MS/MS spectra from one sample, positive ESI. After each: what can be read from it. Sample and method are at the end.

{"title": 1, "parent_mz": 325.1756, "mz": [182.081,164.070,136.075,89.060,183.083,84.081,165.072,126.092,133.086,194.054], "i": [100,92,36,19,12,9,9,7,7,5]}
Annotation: Best ion formula, uncertain: C16H25N2O5+. Another ion of the same compound would help confirm this. Estimated probability 0.70. RT 3.3 min.

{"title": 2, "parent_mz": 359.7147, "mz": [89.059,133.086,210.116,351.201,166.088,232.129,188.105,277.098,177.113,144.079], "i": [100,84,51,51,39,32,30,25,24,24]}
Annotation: Fragments with one fitting formula: 133.086 C6H13O3+, 89.059 C4H9O2+. Often a marker: 133.086 (polyethylene glycol unit), 89.059 (polyethylene glycol unit); isomers are possible. RT 3.3 min.

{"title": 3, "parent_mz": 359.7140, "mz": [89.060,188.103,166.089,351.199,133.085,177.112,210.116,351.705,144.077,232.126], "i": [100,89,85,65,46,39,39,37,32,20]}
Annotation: Fragments with one fitting formula: 133.085 C6H13O3+. Often a marker: 133.085 (polyethylene glycol unit); isomers are possible. RT 3.3 min.

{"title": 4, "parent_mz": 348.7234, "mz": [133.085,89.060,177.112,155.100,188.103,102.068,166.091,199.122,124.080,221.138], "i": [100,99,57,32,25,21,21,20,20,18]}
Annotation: Fragments with one fitting formula: 133.085 C6H13O3+, 89.060 C4H9O2+. Often a marker: 133.085 (polyethylene glycol unit), 89.060 (polyethylene glycol unit); isomers are possible. RT 3.3 min.

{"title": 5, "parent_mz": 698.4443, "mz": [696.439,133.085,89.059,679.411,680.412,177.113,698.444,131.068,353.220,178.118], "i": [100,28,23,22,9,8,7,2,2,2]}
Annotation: Fragments with one fitting formula: 133.085 C6H13O3+, 89.059 C4H9O2+. Often a marker: 133.085 (polyethylene glycol unit), 89.059 (polyethylene glycol unit); isomers are possible. RT 3.3 min.

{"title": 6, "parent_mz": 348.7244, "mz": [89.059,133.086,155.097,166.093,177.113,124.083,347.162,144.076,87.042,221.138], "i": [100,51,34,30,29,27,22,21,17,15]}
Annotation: Fragments with one fitting formula: 144.076 C5H10N3O2+, 133.086 C6H13O3+, 89.059 C4H9O2+. Often a marker: 133.086 (polyethylene glycol unit), 89.059 (polyethylene glycol unit); isomers are possible. RT 3.3 min.

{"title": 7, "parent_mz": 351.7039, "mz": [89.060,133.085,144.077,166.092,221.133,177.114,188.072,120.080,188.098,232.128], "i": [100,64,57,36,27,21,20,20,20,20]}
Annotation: Fragments with one fitting formula: 133.085 C6H13O3+, 89.060 C4H9O2+. Often a marker: 133.085 (polyethylene glycol unit), 89.060 (polyethylene glycol unit); isomers are possible. RT 3.3 min.

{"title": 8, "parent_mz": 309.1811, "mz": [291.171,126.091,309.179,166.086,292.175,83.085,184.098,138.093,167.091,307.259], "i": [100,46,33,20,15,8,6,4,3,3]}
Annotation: Best ion formula, uncertain: C16H25N2O4+. This scan alone may not settle the call. RT 3.4 min.

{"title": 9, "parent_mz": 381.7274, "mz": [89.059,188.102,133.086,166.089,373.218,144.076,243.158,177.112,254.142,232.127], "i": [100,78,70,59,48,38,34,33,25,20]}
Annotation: Fragments with one fitting formula: 144.076 C5H10N3O2+, 133.086 C6H13O3+, 89.059 C4H9O2+. Often a marker: 133.086 (polyethylene glycol unit), 89.059 (polyethylene glycol unit); isomers are possible. RT 3.4 min.

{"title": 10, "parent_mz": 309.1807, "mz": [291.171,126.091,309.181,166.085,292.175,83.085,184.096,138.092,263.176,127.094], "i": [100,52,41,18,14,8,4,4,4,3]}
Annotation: Best ion formula, uncertain: C16H25N2O4+. This scan alone may not settle the call. RT 3.4 min.

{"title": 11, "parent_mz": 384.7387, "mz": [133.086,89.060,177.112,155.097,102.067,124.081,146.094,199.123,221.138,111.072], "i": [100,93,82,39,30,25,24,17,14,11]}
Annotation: Fragments with one fitting formula: 133.086 C6H13O3+, 89.060 C4H9O2+. Often a marker: 133.086 (polyethylene glycol unit), 89.060 (polyethylene glycol unit); isomers are possible. RT 3.4 min.

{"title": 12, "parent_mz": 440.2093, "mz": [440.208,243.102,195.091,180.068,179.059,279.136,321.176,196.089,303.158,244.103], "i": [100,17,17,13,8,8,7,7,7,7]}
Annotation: No annotation. RT 3.4 min.

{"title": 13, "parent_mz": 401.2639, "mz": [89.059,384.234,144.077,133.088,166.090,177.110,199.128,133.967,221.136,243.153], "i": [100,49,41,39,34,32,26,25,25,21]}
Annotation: Best ion formula, uncertain: C20H37N2O6+. This scan alone may not settle the call. RT 3.4 min.

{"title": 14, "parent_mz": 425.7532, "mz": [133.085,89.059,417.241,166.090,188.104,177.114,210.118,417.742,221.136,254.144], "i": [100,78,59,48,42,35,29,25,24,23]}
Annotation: Fragments with one fitting formula: 133.085 C6H13O3+. Often a marker: 133.085 (polyethylene glycol unit); isomers are possible. RT 3.5 min.

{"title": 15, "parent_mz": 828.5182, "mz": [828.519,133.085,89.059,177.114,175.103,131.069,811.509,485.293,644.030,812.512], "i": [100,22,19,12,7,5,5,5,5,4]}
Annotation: Fragments with one fitting formula: 133.085 C6H13O3+, 89.059 C4H9O2+. Often a marker: 133.085 (polyethylene glycol unit), 89.059 (polyethylene glycol unit); isomers are possible. RT 3.5 min.

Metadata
Sample origin: Homo sapiens
Instrument: maXis impact HD
Extract: 90% ethanol-water
Method: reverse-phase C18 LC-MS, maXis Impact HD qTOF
Material: stool (fecal swab)
Project: American Gut Phase 1 - Metabolomics
